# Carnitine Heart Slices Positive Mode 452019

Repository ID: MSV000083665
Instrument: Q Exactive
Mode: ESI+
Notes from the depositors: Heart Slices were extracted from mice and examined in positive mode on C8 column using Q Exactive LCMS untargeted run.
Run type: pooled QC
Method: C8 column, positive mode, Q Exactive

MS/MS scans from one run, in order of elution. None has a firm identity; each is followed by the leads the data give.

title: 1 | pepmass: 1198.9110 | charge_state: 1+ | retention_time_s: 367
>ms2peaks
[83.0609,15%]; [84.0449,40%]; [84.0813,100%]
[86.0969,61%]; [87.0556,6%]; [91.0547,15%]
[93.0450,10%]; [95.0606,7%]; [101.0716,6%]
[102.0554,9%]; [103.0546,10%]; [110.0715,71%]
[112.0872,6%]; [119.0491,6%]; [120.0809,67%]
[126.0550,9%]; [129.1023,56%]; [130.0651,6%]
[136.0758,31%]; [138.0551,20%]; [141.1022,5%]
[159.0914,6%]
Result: Low-mass fragments fit 159.0914 C10H11N2+, 130.0651 C9H8N+, 120.0809 C8H10N+, 112.0872 C5H10N3+, 110.0715 C5H8N3+, 103.0546 C8H7+, 102.0554 C4H8NO2+, 101.0716 C4H9N2O+, 95.0606 C5H7N2+, 93.0450 C5H5N2+, 91.0547 C7H7+, 87.0556 C3H7N2O+, 86.0969 C5H12N+, 84.0813 C5H10N+, 84.0449 C4H6NO+, 83.0609 C4H7N2+. Commonly read as 120.0809 (phenylalanine immonium), 110.0715 (histidine immonium), 86.0969 (leucine or isoleucine immonium), though other structures fit. No confident formula. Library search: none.

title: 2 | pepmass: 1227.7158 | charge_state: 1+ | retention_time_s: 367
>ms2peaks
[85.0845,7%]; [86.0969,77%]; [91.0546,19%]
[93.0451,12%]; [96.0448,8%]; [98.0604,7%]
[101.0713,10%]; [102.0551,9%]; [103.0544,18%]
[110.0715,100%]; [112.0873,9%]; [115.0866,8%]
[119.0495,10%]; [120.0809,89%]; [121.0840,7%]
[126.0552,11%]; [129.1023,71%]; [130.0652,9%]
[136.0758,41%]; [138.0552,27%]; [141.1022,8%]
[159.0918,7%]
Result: Low-mass fragments fit 159.0918 C10H11N2+, 138.0552 C7H8NO2+, 130.0652 C9H8N+, 126.0552 C6H8NO2+, 120.0809 C8H10N+, 115.0866 C5H11N2O+, 112.0873 C5H10N3+, 110.0715 C5H8N3+, 103.0544 C8H7+, 102.0551 C4H8NO2+, 101.0713 C4H9N2O+, 98.0604 C5H8NO+, 96.0448 C5H6NO+, 93.0451 C5H5N2+, 91.0546 C7H7+, 86.0969 C5H12N+. Commonly read as 120.0809 (phenylalanine immonium), 110.0715 (histidine immonium), 91.0546 (benzyl or tropylium), though other structures fit. No confident formula. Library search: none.

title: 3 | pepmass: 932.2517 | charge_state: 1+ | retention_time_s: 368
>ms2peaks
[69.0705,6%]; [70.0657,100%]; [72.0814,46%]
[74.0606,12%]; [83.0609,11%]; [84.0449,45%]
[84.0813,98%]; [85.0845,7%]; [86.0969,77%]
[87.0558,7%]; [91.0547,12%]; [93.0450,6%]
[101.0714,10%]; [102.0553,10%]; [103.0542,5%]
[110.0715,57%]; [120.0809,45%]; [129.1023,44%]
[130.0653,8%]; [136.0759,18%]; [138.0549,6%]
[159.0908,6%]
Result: Low-mass fragments fit 130.0653 C9H8N+, 120.0809 C8H10N+, 110.0715 C5H8N3+, 103.0542 C8H7+, 102.0553 C4H8NO2+, 101.0714 C4H9N2O+, 93.0450 C5H5N2+, 91.0547 C7H7+, 87.0558 C3H7N2O+, 86.0969 C5H12N+, 84.0813 C5H10N+, 84.0449 C4H6NO+, 83.0609 C4H7N2+, 74.0606 C3H8NO+, 72.0814 C4H10N+, 70.0657 C4H8N+, 69.0705 C5H9+. Commonly read as 120.0809 (phenylalanine immonium), 110.0715 (histidine immonium), 86.0969 (leucine or isoleucine immonium), though other structures fit. No confident formula. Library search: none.

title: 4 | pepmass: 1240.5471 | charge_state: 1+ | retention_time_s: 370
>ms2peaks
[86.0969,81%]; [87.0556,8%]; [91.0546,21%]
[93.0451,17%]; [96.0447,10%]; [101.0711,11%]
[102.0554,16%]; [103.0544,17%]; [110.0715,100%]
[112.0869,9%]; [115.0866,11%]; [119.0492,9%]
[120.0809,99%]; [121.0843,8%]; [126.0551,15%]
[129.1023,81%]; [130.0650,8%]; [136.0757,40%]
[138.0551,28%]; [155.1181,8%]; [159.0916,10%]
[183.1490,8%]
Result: Low-mass fragments fit 159.0916 C10H11N2+, 130.0650 C9H8N+, 120.0809 C8H10N+, 115.0866 C5H11N2O+, 112.0869 C5H10N3+, 110.0715 C5H8N3+, 103.0544 C8H7+, 102.0554 C4H8NO2+, 101.0711 C4H9N2O+, 96.0447 C5H6NO+, 93.0451 C5H5N2+, 91.0546 C7H7+, 87.0556 C3H7N2O+, 86.0969 C5H12N+. Commonly read as 120.0809 (phenylalanine immonium), 110.0715 (histidine immonium), 91.0546 (benzyl or tropylium), though other structures fit. No confident formula. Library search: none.

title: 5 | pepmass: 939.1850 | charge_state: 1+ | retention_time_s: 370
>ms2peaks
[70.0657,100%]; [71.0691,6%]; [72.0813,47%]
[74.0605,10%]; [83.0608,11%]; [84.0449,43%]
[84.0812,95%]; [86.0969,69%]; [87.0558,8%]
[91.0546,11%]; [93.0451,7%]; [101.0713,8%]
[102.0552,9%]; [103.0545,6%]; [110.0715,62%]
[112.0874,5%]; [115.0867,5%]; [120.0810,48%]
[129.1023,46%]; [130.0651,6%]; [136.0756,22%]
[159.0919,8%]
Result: Low-mass fragments fit 159.0919 C10H11N2+, 130.0651 C9H8N+, 120.0810 C8H10N+, 115.0867 C5H11N2O+, 112.0874 C5H10N3+, 110.0715 C5H8N3+, 103.0545 C8H7+, 102.0552 C4H8NO2+, 101.0713 C4H9N2O+, 93.0451 C5H5N2+, 91.0546 C7H7+, 87.0558 C3H7N2O+, 86.0969 C5H12N+, 84.0812 C5H10N+, 84.0449 C4H6NO+, 83.0608 C4H7N2+, 74.0605 C3H8NO+, 72.0813 C4H10N+, 70.0657 C4H8N+. Commonly read as 120.0810 (phenylalanine immonium), 110.0715 (histidine immonium), 86.0969 (leucine or isoleucine immonium), though other structures fit. No confident formula. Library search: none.

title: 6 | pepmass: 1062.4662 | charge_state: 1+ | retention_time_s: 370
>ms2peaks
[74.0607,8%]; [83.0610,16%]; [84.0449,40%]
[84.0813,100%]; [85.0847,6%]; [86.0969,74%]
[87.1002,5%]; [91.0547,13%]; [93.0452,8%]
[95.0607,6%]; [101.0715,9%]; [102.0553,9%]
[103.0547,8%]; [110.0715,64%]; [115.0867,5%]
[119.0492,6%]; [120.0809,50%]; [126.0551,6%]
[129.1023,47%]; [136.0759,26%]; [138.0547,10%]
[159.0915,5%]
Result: Low-mass fragments fit 159.0915 C10H11N2+, 136.0759 C8H10NO+, 120.0809 C8H10N+, 110.0715 C5H8N3+, 103.0547 C8H7+, 102.0553 C4H8NO2+, 101.0715 C4H9N2O+, 95.0607 C5H7N2+, 93.0452 C5H5N2+, 91.0547 C7H7+, 86.0969 C5H12N+, 84.0813 C5H10N+, 84.0449 C4H6NO+, 83.0610 C4H7N2+, 74.0607 C3H8NO+. Commonly read as 136.0759 (tyrosine immonium), 120.0809 (phenylalanine immonium), 110.0715 (histidine immonium), though other structures fit. No confident formula. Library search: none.

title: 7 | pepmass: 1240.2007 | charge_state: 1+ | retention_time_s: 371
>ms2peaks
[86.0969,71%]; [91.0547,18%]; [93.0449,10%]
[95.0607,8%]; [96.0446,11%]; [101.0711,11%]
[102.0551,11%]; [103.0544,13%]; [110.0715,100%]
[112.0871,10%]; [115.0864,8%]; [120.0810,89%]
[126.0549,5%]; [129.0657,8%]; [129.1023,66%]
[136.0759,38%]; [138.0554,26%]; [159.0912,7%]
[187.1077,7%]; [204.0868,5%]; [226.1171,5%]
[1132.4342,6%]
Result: Low-mass fragments fit 138.0554 C7H8NO2+, 129.0657 C5H9N2O2+, 120.0810 C8H10N+, 115.0864 C5H11N2O+, 112.0871 C5H10N3+, 110.0715 C5H8N3+, 103.0544 C8H7+, 102.0551 C4H8NO2+, 101.0711 C4H9N2O+, 96.0446 C5H6NO+, 95.0607 C5H7N2+, 93.0449 C5H5N2+, 91.0547 C7H7+, 86.0969 C5H12N+. Commonly read as 120.0810 (phenylalanine immonium), 110.0715 (histidine immonium), 91.0547 (benzyl or tropylium), though other structures fit. No confident formula. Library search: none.

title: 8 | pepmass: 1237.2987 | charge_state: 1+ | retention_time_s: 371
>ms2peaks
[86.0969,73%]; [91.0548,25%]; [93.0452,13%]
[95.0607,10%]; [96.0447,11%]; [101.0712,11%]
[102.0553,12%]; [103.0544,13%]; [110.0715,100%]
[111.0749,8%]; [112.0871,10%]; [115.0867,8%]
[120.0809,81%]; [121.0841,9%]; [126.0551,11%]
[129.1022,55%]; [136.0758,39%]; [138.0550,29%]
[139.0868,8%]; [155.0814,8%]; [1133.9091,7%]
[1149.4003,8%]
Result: Low-mass fragments fit 126.0551 C6H8NO2+, 120.0809 C8H10N+, 115.0867 C5H11N2O+, 112.0871 C5H10N3+, 110.0715 C5H8N3+, 103.0544 C8H7+, 102.0553 C4H8NO2+, 101.0712 C4H9N2O+, 96.0447 C5H6NO+, 95.0607 C5H7N2+, 93.0452 C5H5N2+, 91.0548 C7H7+, 86.0969 C5H12N+. Commonly read as 120.0809 (phenylalanine immonium), 110.0715 (histidine immonium), 91.0548 (benzyl or tropylium), though other structures fit. No confident formula. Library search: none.

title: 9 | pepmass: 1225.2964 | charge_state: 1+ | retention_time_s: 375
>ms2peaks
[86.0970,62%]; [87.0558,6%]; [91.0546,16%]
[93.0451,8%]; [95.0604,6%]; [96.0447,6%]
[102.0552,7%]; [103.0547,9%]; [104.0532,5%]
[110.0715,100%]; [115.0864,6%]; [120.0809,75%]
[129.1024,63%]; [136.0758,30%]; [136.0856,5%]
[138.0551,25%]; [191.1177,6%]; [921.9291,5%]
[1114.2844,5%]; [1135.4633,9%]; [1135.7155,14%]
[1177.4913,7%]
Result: Low-mass fragments fit 120.0809 C8H10N+, 115.0864 C5H11N2O+, 110.0715 C5H8N3+, 103.0547 C8H7+, 102.0552 C4H8NO2+, 96.0447 C5H6NO+, 95.0604 C5H7N2+, 93.0451 C5H5N2+, 91.0546 C7H7+, 87.0558 C3H7N2O+, 86.0970 C5H12N+. Commonly read as 120.0809 (phenylalanine immonium), 110.0715 (histidine immonium), 91.0546 (benzyl or tropylium), though other structures fit. No confident formula. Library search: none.

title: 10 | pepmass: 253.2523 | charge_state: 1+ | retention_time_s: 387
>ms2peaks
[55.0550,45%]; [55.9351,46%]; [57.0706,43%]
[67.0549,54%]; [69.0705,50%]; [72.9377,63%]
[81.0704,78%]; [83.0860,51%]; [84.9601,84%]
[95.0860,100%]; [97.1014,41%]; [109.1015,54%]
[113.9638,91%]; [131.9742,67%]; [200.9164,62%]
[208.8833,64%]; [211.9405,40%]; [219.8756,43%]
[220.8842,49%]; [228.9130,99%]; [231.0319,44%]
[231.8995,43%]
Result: Likely formula C17H32O ([M+H]+, ion C17H33O+). Much of the strong signal is not assigned to this ion.

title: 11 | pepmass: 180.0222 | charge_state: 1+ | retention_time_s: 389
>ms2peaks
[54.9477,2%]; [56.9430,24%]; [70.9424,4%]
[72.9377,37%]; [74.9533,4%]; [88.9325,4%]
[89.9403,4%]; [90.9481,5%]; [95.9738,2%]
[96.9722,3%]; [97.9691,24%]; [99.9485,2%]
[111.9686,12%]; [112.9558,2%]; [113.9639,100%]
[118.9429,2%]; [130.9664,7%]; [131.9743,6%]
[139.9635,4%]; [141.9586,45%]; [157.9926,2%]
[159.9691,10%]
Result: Likely inorganic or metal-containing ion.

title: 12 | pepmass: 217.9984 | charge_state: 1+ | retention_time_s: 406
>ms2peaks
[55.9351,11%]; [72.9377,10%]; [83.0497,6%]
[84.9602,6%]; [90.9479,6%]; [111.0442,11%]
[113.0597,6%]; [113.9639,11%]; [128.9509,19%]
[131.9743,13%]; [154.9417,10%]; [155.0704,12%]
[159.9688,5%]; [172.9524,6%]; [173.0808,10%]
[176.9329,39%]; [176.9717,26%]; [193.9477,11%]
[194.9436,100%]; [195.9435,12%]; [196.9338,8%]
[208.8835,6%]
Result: Likely inorganic or metal-containing ion.

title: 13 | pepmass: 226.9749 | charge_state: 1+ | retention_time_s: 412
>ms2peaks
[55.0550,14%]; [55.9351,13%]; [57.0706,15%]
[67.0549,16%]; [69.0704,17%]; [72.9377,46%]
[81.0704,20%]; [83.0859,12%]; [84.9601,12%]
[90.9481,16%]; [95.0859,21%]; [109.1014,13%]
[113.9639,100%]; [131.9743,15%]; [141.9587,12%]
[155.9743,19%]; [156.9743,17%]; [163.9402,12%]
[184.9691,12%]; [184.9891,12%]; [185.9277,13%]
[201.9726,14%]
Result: Likely inorganic or metal-containing ion.
